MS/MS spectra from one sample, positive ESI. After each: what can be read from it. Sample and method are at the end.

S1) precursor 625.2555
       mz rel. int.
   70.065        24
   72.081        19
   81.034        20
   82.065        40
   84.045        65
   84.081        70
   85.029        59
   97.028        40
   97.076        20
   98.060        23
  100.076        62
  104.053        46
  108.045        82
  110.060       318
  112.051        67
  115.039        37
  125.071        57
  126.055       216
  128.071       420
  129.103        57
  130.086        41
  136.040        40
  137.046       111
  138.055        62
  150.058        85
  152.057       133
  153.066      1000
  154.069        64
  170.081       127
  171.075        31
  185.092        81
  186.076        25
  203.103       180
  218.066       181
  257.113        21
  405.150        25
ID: By mass alone: 85.029 C4H5O2+, 84.081 C5H10N+, 84.045 C4H6NO+. No confident formula. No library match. Retention time: 0.3 min.

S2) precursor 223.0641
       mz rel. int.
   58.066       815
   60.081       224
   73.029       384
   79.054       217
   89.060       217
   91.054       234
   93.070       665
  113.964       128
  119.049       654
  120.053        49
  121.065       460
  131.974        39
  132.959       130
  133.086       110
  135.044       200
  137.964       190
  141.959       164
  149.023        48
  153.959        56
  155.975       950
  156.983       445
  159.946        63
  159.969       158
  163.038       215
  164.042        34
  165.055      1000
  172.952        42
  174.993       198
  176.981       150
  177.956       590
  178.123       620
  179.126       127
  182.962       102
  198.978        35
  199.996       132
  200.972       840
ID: By mass alone: 93.070 C7H9+, 91.054 C7H7+, 89.060 C4H9O2+, 79.054 C6H7+, 73.029 C3H5O2+, 58.066 C3H8N+. Commonly read as 91.054 (benzyl or tropylium), 89.060 (polyethylene glycol unit), though other structures fit. No confident formula. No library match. Retention time: 0.1 min.

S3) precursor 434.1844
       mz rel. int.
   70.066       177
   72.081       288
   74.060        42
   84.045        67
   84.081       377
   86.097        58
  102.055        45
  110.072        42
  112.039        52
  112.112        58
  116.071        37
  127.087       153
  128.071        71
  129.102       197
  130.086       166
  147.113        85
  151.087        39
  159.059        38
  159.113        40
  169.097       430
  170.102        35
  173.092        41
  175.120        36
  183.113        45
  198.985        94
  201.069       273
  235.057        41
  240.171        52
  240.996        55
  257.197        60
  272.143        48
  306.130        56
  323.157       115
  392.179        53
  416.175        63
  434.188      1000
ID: Neutral losses: H2O to 416.175. By mass alone: 173.092 C7H13N2O3+, 147.113 C6H15N2O2+, 116.071 C5H10NO2+, 112.112 C7H14N+, 112.039 C5H6NO2+, 102.055 C4H8NO2+, 86.097 C5H12N+, 84.081 C5H10N+, 84.045 C4H6NO+, 74.060 C3H8NO+, 72.081 C4H10N+, 70.066 C4H8N+. Commonly read as 84.081 (lysine or pipecolate immonium), 84.045 (glutamate or glutamine fragment), 70.066 (proline immonium), though other structures fit. No confident formula. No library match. Retention time: 0.3 min.

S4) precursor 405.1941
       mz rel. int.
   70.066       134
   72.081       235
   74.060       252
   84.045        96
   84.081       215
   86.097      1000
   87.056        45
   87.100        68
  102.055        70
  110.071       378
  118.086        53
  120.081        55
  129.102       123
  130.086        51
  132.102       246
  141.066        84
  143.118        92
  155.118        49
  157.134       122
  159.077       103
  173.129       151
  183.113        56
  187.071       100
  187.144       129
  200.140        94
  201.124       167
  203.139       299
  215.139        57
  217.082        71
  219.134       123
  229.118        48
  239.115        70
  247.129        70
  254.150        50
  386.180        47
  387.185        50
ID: Candidate ion formulas, none certain: C20H26FN4O4+ 0.59. If right, neutral C20H25FN4O4, [M+H]+. Under C20H26FN4O4+: assigned ions: 387.185 C20H24FN4O3+, 229.118 C10H17N2O4+, 219.134 C9H19N2O4+, 215.139 C10H19N2O3+, 203.139 C9H19N2O3+, 201.124 C9H17N2O3+, 200.140 C9H18N3O2+, 187.144 C9H19N2O2+, 187.071 C7H11N2O4+, 183.113 C9H15N2O2+, 173.129 C8H17N2O2+, 159.077 C6H11N2O3+, 157.134 C8H17N2O+, 155.118 C8H15N2O+, 143.118 C7H15N2O+, 141.066 C6H9N2O2+, 132.102 C6H14NO2+, 130.086 C6H12NO2+, 118.086 C5H12NO2+, 110.071 C5H8N3+, 102.055 C4H8NO2+, 87.056 C3H7N2O+, 86.097 C5H12N+, 84.081 C5H10N+, 84.045 C4H6NO+, 74.060 C3H8NO+, 72.081 C4H10N+, 70.066 C4H8N+. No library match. Retention time: 0.6 min.

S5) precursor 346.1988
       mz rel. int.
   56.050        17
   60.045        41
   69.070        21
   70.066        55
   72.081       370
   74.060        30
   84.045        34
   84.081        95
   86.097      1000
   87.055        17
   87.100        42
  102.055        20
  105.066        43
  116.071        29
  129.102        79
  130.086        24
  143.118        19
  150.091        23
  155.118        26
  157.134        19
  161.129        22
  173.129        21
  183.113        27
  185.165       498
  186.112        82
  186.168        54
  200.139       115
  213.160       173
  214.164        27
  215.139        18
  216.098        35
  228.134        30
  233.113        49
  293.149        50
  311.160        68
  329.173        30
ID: Likely formula C15H27N3O6 ([M+H]+, ion C15H28N3O6+). (p = 0.97). Retention time: 0.6 min.
Ranked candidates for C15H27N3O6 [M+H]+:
  Val-Leu-Asp, CC(C)CC(NC(=O)C(N)C(C)C)C(=O)NC(CC(=O)O)C(=O)O: 11%
  Val-Ile-Asp, CCC(C)C(NC(=O)C(N)C(C)C)C(=O)NC(CC(=O)O)C(=O)O: 5%
  Leu-Val-Asp, CC(C)CC(N)C(=O)NC(C(=O)NC(CC(=O)O)C(=O)O)C(C)C: 3%
  something else: 81%
Fragment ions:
  60.045: C2H6NO+
  70.066: C4H8N+
  72.081: C4H10N+
  84.081: C5H10N+
  86.097: C5H12N+
  105.066: C3H9N2O2+
  185.165: C10H21N2O+
  186.112: C9H16NO3+
  200.139: C9H18N3O2+
  213.160: C11H21N2O2+
  233.113: C9H17N2O5+
  293.149: C15H21N2O4+ (2 H2O + NH3 lost)
  311.160: C15H23N2O5+ (H2O + NH3 lost)

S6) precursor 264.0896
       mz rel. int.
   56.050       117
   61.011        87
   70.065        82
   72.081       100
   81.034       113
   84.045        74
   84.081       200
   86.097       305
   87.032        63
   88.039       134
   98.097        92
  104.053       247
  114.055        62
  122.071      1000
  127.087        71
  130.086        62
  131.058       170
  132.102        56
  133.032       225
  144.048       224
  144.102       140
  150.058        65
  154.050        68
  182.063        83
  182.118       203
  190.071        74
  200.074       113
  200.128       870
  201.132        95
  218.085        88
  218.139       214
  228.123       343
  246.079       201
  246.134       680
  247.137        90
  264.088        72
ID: Neutral losses: H2O to 246.079, CH2O2 + H2O to 200.074. By mass alone: 114.055 C5H8NO2+, 98.097 C6H12N+, 88.039 C3H6NO2+, 86.097 C5H12N+, 84.081 C5H10N+, 84.045 C4H6NO+, 72.081 C4H10N+, 70.065 C4H8N+, 56.050 C3H6N+. Commonly read as 86.097 (leucine or isoleucine immonium), 84.081 (lysine or pipecolate immonium), though other structures fit. No confident formula. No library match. Retention time: 0.4 min.

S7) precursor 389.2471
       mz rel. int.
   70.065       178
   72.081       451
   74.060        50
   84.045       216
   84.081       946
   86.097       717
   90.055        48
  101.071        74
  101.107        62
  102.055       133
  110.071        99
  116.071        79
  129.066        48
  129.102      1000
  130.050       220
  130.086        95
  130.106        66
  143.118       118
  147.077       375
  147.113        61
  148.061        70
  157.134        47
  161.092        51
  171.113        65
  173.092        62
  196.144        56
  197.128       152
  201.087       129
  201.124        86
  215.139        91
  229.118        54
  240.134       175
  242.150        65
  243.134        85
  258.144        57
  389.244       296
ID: By mass alone: 161.092 C6H13N2O3+, 147.113 C6H15N2O2+, 147.077 C5H11N2O3+, 130.050 C5H8NO3+, 116.071 C5H10NO2+, 102.055 C4H8NO2+, 101.107 C5H13N2+, 101.071 C4H9N2O+, 86.097 C5H12N+, 84.081 C5H10N+, 84.045 C4H6NO+, 72.081 C4H10N+, 70.065 C4H8N+. Commonly read as 86.097 (leucine or isoleucine immonium), 84.081 (lysine or pipecolate immonium), 84.045 (glutamate or glutamine fragment), though other structures fit. Candidate ion formulas, none certain: C19H37N2O4S+ 0.21. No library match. Retention time: 0.5 min.

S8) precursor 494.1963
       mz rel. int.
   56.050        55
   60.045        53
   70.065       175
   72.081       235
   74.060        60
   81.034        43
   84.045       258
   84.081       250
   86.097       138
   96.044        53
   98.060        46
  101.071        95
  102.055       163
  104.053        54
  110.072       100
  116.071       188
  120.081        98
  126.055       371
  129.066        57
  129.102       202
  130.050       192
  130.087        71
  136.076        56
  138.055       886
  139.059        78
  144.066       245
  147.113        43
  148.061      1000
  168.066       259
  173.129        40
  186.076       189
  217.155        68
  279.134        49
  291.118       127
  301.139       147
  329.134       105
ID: Tentatively CC(=O)NC1C(O)OC(CO)C(O)C1OC(C)C(=O)NC(C)C(=O)NC(CCC(=O)O)C(=O)O or a related isomer (C19H31N3O12, [M+H]+). (p = 0.56). Retention time: 0.5 min.
Ranked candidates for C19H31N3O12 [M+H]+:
  CC(=O)NC1C(O)OC(CO)C(O)C1OC(C)C(=O)NC(C)C(=O)NC(CCC(=O)O)C(=O)O: 56%
  something else: 44%
Fragment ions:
  56.050: C3H6N+
  60.045: C2H6NO+
  70.065: C4H8N+
  72.081: C4H10N+
  74.060: C3H8NO+
  81.034: C5H5O+
  84.045: C4H6NO+
  84.081: C5H10N+
  86.097: C5H12N+
  96.044: C5H6NO+
  98.060: C5H8NO+
  101.071: C4H9N2O+
  102.055: C4H8NO2+
  110.072: C5H8N3+
  116.071: C5H10NO2+
  126.055: C6H8NO2+
  129.066: C5H9N2O2+
  130.050: C5H8NO3+
  130.087: C6H12NO2+
  136.076: C8H10NO+
  138.055: C7H8NO2+
  144.066: C6H10NO3+
  147.113: C6H15N2O2+
  148.061: C5H10NO4+
  168.066: C8H10NO3+
  173.129: C8H17N2O2+
  186.076: C8H12NO4+
  217.155: C10H21N2O3+
  279.134: C14H19N2O4+
  291.118: C11H19N2O7+
  301.139: C13H21N2O6+
  329.134: C14H21N2O7+

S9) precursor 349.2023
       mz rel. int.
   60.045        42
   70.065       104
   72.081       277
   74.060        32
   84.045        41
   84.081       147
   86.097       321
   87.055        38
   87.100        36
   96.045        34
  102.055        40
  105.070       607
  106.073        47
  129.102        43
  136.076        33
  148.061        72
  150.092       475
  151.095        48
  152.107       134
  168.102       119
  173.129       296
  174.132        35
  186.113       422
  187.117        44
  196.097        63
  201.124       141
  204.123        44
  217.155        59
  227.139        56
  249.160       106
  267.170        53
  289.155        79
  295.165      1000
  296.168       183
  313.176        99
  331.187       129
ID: By mass alone: 105.070 C8H9+, 86.097 C5H12N+, 84.081 C5H10N+, 72.081 C4H10N+, 70.065 C4H8N+. Commonly read as 86.097 (leucine or isoleucine immonium), though other structures fit. No confident formula. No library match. Retention time: 0.6 min.

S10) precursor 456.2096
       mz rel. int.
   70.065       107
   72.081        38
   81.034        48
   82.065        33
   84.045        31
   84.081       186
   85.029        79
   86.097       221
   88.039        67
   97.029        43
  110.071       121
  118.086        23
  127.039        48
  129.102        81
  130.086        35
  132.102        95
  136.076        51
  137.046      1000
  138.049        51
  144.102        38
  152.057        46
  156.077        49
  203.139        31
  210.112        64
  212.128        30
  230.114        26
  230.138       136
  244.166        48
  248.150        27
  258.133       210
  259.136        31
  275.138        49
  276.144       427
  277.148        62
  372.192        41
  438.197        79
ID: Likely formula C18H33NO12 ([M+H]+, ion C18H34NO12+). (p = 0.95). Retention time: 0.4 min.
Ranked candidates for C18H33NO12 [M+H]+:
  CC(C)CC(NCC1(O)OC(CO)C(OC2OC(CO)C(O)C(O)C2O)C1O)C(=O)O: 10%
  CC(C)CC(NCC1(O)OCC(O)C(OC2OC(CO)C(O)C(O)C2O)C1O)C(=O)O: 8%
  something else: 82%
Fragment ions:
  70.065: C4H8N+
  81.034: C5H5O+
  84.081: C5H10N+
  85.029: C4H5O2+
  86.097: C5H12N+
  88.039: C3H6NO2+
  97.029: C5H5O2+
  127.039: C6H7O3+
  132.102: C6H14NO2+
  136.076: C8H10NO+
  210.112: C11H16NO3+
  230.138: C11H20NO4+
  258.133: C12H20NO5+
  276.144: C12H22NO6+
  438.197: C18H32NO11+ (H2O lost)

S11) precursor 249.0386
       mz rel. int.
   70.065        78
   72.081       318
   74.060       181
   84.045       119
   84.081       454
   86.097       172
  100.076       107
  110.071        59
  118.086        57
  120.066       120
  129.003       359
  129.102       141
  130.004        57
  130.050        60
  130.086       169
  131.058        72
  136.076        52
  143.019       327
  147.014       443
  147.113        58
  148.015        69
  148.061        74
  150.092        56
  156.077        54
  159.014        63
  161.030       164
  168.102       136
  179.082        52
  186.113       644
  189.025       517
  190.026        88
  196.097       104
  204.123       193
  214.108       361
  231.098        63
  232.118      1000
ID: By mass alone: 130.050 C5H8NO3+, 84.045 C4H6NO+, 74.060 C3H8NO+, 72.081 C4H10N+, 70.065 C4H8N+. No confident formula. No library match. Retention time: 0.3 min.

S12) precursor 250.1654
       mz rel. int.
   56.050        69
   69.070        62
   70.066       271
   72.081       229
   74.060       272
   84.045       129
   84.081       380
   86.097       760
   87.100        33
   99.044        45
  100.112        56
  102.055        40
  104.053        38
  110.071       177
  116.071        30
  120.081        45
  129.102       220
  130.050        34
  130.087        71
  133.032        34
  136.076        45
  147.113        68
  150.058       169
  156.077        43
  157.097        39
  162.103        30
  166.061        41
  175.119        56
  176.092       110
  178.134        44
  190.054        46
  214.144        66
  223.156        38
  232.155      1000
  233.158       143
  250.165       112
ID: Likely formula C11H23NO5 ([M+H]+, ion C11H24NO5+). (p = 0.88). Retention time: 0.5 min.
Fragment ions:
  56.050: C3H6N+
  69.070: C5H9+
  70.066: C4H8N+
  72.081: C4H10N+
  74.060: C3H8NO+
  84.045: C4H6NO+
  84.081: C5H10N+
  86.097: C5H12N+
  99.044: C5H7O2+
  100.112: C6H14N+
  130.087: C6H12NO2+
  136.076: C8H10NO+
  176.092: C7H14NO4+ (C4H10O lost)
  214.144: C11H20NO3+ (2 H2O lost)
  232.155: C11H22NO4+ (H2O lost)
  250.165: C11H24NO5+ (precursor)

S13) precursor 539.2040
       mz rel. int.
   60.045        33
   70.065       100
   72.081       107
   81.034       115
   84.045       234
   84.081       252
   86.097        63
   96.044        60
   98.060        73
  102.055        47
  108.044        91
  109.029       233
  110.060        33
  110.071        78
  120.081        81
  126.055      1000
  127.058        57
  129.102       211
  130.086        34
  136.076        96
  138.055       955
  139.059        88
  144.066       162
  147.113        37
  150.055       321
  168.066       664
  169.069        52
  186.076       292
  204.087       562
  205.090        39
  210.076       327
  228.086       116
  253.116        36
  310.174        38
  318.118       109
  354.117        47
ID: By mass alone: 144.066 C6H10NO3+, 110.071 C5H8N3+, 86.097 C5H12N+, 84.081 C5H10N+, 84.045 C4H6NO+, 72.081 C4H10N+, 70.065 C4H8N+. Commonly read as 84.081 (lysine or pipecolate immonium), 84.045 (glutamate or glutamine fragment), though other structures fit. No confident formula. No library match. Retention time: 0.5 min.

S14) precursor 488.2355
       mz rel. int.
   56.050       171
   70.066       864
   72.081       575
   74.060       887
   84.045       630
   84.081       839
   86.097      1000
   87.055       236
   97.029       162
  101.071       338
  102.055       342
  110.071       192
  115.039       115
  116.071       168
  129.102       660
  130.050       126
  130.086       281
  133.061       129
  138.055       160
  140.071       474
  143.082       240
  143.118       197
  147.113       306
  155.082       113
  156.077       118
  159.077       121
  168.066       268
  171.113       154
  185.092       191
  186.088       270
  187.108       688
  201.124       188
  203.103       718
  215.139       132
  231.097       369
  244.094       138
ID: Tentative composition C20H34N5O9+. (p = 0.55). Retention time: 0.5 min.
Fragment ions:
  56.050: C3H6N+
  70.066: C4H8N+
  72.081: C4H10N+
  74.060: C3H8NO+
  84.045: C4H6NO+
  84.081: C5H10N+
  86.097: C5H12N+
  87.055: C3H7N2O+
  97.029: C5H5O2+
  101.071: C4H9N2O+
  102.055: C4H8NO2+
  110.071: C5H8N3+
  115.039: C5H7O3+
  116.071: C5H10NO2+
  130.050: C5H8NO3+
  130.086: C6H12NO2+
  133.061: C4H9N2O3+
  138.055: C7H8NO2+
  140.071: C7H10NO2+
  143.082: C6H11N2O2+
  143.118: C7H15N2O+
  147.113: C6H15N2O2+
  155.082: C7H11N2O2+
  156.077: C6H10N3O2+
  159.077: C6H11N2O3+
  168.066: C8H10NO3+
  171.113: C8H15N2O2+
  185.092: C8H13N2O3+
  186.088: C7H12N3O3+
  187.108: C8H15N2O3+
  201.124: C9H17N2O3+
  203.103: C8H15N2O4+
  215.139: C10H19N2O3+
  231.097: C9H15N2O5+
  244.094: C9H14N3O5+

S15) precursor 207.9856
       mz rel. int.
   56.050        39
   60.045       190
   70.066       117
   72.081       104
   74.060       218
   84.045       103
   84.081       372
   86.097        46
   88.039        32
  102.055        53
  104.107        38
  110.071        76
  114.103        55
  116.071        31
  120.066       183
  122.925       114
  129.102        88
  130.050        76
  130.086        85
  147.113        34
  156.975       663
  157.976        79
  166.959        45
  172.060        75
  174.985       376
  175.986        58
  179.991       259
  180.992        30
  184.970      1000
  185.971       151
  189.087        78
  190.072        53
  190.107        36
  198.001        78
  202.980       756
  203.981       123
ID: Likely inorganic or metal-containing ion. (p = 0.80). Retention time: 0.2 min.

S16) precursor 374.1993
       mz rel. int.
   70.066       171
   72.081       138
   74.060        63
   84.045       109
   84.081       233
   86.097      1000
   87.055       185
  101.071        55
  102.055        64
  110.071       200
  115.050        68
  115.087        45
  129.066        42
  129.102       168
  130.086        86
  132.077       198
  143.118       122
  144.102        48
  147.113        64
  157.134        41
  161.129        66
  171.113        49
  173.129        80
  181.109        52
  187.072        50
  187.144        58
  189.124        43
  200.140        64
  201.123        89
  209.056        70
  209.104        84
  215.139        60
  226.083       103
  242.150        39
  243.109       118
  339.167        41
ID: By mass alone: 147.113 C6H15N2O2+, 102.055 C4H8NO2+, 101.071 C4H9N2O+, 87.055 C3H7N2O+, 86.097 C5H12N+, 84.081 C5H10N+, 84.045 C4H6NO+, 74.060 C3H8NO+, 72.081 C4H10N+, 70.066 C4H8N+. Commonly read as 86.097 (leucine or isoleucine immonium), 84.081 (lysine or pipecolate immonium), 70.066 (proline immonium), though other structures fit. No confident formula. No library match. Retention time: 0.7 min.

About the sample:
Source: Mus musculus
Mass spectrometer: QExactive
Preparation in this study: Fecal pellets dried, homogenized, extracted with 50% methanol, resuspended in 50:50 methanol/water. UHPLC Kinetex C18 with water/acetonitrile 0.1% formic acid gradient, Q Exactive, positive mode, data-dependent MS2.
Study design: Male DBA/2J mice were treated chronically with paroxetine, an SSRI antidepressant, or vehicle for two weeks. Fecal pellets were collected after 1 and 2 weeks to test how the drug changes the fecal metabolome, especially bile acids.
This injection: time: 2 weeks; material: feces; strain: DBA/2J
Project: Mouse Paroxetine administration
Tags: fecal metabolome, paroxetine, mouse
Accession: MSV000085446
